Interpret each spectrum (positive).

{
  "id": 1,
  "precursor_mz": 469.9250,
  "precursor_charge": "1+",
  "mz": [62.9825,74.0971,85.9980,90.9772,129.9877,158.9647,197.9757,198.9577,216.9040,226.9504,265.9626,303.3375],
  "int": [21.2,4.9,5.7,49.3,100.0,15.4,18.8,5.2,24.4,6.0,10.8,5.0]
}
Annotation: Reads as inorganic or metal-containing ion. Confidence 0.80. Eluted at 13.2 min.

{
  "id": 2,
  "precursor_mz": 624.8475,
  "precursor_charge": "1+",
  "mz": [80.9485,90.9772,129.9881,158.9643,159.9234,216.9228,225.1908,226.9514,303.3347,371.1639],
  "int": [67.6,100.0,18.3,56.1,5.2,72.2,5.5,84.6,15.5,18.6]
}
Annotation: Reads as inorganic or metal-containing ion. Confidence 0.80. Eluted at 13.3 min.

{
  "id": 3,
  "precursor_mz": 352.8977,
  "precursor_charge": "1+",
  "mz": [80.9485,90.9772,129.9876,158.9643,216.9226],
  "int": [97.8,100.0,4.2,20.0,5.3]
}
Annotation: Reads as inorganic or metal-containing ion. Confidence 0.80. Eluted at 13.3 min.

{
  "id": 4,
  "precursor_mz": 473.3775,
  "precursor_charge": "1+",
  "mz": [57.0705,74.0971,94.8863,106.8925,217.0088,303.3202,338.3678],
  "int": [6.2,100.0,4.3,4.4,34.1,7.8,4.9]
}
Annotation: By mass alone: 74.0971 C4H12N+, 57.0705 C4H9+. No confident formula. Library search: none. Eluted at 13.3 min.

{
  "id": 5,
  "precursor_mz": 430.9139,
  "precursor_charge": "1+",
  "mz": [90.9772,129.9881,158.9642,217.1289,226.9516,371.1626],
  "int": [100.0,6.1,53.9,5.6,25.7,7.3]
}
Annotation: Likely salt cluster ion: C6H6O12Na7+. Confidence 0.84. Eluted at 13.3 min.

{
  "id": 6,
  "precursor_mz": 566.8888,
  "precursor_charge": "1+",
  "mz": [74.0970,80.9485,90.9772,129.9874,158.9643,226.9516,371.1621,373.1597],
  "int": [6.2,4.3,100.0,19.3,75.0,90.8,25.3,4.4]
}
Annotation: Reads as inorganic or metal-containing ion. Confidence 0.80. Eluted at 13.3 min.

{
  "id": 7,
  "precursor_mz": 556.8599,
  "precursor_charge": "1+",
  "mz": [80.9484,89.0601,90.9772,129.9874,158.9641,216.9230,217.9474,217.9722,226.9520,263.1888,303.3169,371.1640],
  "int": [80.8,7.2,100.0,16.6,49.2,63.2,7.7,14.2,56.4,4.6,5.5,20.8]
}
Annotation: Reads as inorganic or metal-containing ion. Confidence 0.80. Eluted at 13.3 min.

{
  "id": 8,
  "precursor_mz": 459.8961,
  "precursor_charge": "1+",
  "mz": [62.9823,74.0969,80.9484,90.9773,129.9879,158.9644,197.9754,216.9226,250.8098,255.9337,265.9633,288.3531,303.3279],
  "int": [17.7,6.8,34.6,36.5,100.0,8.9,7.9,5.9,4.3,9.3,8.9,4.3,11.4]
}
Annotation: Reads as inorganic or metal-containing ion. Confidence 0.80. Eluted at 13.3 min.

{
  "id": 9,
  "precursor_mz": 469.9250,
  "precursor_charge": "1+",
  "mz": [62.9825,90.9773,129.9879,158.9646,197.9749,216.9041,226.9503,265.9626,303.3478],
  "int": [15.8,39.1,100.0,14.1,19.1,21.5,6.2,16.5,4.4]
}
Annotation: Reads as inorganic or metal-containing ion. Confidence 0.80. Eluted at 13.3 min.

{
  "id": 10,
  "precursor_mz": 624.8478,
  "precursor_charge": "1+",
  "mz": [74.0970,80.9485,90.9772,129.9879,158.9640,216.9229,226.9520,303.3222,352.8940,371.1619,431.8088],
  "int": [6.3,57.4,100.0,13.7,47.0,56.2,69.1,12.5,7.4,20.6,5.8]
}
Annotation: Reads as inorganic or metal-containing ion. Confidence 0.80. Eluted at 13.3 min.

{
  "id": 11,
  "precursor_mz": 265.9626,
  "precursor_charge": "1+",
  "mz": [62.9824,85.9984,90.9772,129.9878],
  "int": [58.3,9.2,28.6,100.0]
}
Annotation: Reads as inorganic or metal-containing ion. Confidence 0.80. Eluted at 13.4 min.

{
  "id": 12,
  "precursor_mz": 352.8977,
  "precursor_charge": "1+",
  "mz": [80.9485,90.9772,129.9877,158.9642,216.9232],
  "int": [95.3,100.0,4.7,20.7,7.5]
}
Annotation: Reads as inorganic or metal-containing ion. Confidence 0.80. Eluted at 13.4 min.

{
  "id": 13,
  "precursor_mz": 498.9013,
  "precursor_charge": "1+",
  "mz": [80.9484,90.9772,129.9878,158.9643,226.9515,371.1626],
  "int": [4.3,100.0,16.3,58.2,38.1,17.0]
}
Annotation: Likely salt cluster ion: C7H3O10F6Na6+. Confidence 0.96. Eluted at 13.4 min.

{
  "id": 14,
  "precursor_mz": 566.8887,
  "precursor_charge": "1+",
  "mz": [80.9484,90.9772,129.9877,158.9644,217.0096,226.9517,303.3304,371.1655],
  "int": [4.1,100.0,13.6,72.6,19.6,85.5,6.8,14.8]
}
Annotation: Reads as inorganic or metal-containing ion. Confidence 0.80. Eluted at 13.4 min.

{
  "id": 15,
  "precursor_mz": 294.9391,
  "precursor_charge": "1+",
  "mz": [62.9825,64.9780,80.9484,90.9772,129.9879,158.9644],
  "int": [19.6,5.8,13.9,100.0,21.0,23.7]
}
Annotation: Reads as inorganic or metal-containing ion. Confidence 0.80. Eluted at 13.4 min.

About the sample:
Source given for the study: environmental samples
Mass spectrometer: Q Exactive HF
Preparation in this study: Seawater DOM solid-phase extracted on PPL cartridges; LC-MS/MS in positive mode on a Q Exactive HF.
Sample: method: LC-MS/MS positive mode, Q Exactive HF; setting: incubation experiment E3; extract: PPL solid-phase extraction; material: seawater dissolved organic matter
Title: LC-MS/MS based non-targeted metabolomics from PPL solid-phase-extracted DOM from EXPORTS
Keywords: DOM, LC-MS/MS
